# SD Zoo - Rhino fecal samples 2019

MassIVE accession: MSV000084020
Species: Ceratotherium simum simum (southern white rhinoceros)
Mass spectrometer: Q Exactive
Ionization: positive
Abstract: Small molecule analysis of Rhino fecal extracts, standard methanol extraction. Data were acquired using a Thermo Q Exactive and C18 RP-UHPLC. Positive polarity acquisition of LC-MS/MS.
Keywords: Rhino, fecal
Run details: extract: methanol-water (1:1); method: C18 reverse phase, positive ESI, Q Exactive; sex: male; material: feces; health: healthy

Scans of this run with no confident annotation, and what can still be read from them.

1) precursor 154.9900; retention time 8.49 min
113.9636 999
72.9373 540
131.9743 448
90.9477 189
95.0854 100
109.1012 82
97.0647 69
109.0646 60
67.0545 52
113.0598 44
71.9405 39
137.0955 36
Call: Reads as inorganic or metal-containing ion.

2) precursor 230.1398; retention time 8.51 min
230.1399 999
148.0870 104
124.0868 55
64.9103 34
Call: Best ion formula, uncertain: C12H16N5+.
Assigned peaks: m/z 124.0868 C6H10N3+; m/z 148.0870 C8H10N3+ loss of C4H6N2; m/z 230.1399 precursor

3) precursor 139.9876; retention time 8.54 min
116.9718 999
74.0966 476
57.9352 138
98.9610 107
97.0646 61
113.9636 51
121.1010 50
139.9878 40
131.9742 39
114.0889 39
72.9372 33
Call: Reads as inorganic or metal-containing ion.

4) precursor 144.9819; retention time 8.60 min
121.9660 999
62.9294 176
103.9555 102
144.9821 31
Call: Reads as inorganic or metal-containing ion.

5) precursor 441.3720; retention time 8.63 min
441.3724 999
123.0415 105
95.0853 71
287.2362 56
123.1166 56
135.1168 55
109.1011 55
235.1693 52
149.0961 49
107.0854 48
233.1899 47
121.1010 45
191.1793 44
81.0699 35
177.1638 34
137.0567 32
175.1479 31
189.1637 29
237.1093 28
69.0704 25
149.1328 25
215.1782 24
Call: Ion formula C30H49O2+; adduct and structure open.
Assigned peaks: m/z 69.0704 C5H9+; m/z 81.0699 C6H9+; m/z 95.0853 C7H11+; m/z 107.0854 C8H11+; m/z 109.1011 C8H13+; m/z 121.1010 C9H13+; m/z 123.1166 C9H15+; m/z 135.1168 C10H15+; m/z 149.0961 C10H13O+; m/z 149.1328 C11H17+; m/z 175.1479 C13H19+; m/z 177.1638 C13H21+; m/z 189.1637 C14H21+; m/z 191.1793 C14H23+; m/z 233.1899 C16H25O+; m/z 235.1693 C15H23O2+; m/z 287.2362 C20H31O+; m/z 441.3724 precursor

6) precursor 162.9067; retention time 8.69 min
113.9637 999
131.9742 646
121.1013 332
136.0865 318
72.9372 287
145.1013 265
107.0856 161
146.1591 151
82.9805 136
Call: Reads as inorganic or metal-containing ion.

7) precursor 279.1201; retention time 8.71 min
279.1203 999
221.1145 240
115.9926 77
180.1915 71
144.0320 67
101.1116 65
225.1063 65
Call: Best ion formula, uncertain: C13H20NaO5+. This scan alone may not settle the call.

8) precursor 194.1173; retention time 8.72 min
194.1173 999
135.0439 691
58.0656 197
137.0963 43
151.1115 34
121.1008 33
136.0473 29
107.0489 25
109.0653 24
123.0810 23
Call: [M]+ of C11H16NO2; best candidate, uncertain: (4-carboxyphenyl)methyl-trimethylazanium, C[N+](C)(C)Cc1ccc(C(=O)O)cc1.
Assigned peaks: m/z 58.0656 C3H8N+; m/z 121.1008 C9H13+ loss of C2H3NO2; m/z 135.0439 C8H7O2+ loss of C3H9N; m/z 137.0963 C9H13O+ loss of C2H3NO; m/z 151.1115 C10H15O+ loss of HNCO; m/z 194.1173 precursor
Structure candidates for C11H16NO2 [M]+, most likely first: (4-carboxyphenyl)methyl-trimethylazanium, C[N+](C)(C)Cc1ccc(C(=O)O)cc1 (0.56); (3-carboxyphenyl)methyl-trimethylazanium, C[N+](C)(C)Cc1cccc(C(=O)O)c1 (0.06); none of these (0.38)

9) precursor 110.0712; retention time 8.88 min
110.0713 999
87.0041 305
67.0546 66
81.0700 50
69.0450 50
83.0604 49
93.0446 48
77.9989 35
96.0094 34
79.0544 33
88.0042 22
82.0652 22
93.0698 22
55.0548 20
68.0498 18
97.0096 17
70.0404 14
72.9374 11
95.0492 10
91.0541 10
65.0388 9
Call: C5H8N3+; most likely C5H7N3 as [M+H]+. No structure assigned.

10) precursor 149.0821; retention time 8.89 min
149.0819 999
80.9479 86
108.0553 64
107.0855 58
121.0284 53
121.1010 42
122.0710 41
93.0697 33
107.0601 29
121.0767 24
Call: Best ion formula, uncertain: C7H9N4+.

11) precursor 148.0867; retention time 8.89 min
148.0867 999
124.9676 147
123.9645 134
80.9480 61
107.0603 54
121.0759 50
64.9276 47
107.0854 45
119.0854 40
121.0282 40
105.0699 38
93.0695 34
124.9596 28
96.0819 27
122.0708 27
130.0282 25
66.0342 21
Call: Best ion formula, uncertain: C8H10N3+. This scan alone may not settle the call.

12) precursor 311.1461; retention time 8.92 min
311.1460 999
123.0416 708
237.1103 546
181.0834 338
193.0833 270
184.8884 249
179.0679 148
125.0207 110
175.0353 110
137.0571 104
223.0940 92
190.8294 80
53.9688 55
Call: C14H24NaO6+; most likely C14H24O6 as [M+Na]+. No structure assigned.
Assigned peaks: m/z 123.0416 C5H8NaO2+; m/z 125.0207 C4H6NaO3+; m/z 137.0571 C6H10NaO2+; m/z 179.0679 C8H12NaO3+; m/z 181.0834 C8H14NaO3+; m/z 193.0833 C9H14NaO3+; m/z 223.0940 C10H16NaO4+ loss of C4H8O2; m/z 237.1103 C11H18NaO4+ loss of C3H6O2; m/z 311.1460 precursor

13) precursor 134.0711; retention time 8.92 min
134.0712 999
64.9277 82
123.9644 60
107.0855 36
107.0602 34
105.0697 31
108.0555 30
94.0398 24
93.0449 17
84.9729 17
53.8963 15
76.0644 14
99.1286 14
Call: Ion formula C7H8N3+; adduct and structure open. This scan alone may not settle the call.

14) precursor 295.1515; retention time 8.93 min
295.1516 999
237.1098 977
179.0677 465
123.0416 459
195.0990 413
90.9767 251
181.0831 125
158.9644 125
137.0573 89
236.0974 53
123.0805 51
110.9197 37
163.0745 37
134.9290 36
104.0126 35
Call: C14H24NaO5+; most likely C14H24O5 as [M+Na]+. No structure assigned.
Assigned peaks: m/z 123.0416 C5H8NaO2+; m/z 123.0805 C8H11O+; m/z 137.0573 C6H10NaO2+; m/z 179.0677 C8H12NaO3+; m/z 181.0831 C8H14NaO3+; m/z 195.0990 C9H16NaO3+; m/z 237.1098 C11H18NaO4+ loss of C3H6O; m/z 295.1516 precursor
Structure candidates for C14H24O5 [M+Na]+, most likely first: CC(CC1COC(C)(C)O1)C1OC(C)(C)OC1C=O (0.10); CC=CC1OC(C)(C)OC1C(O)C1COC(C)(C)O1 (0.05); none of these (0.85)

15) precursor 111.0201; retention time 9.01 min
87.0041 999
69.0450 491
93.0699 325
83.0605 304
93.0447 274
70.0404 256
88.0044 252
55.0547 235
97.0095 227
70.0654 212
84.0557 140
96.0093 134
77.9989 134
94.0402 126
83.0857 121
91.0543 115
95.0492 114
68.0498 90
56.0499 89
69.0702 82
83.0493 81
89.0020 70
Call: Not annotated.
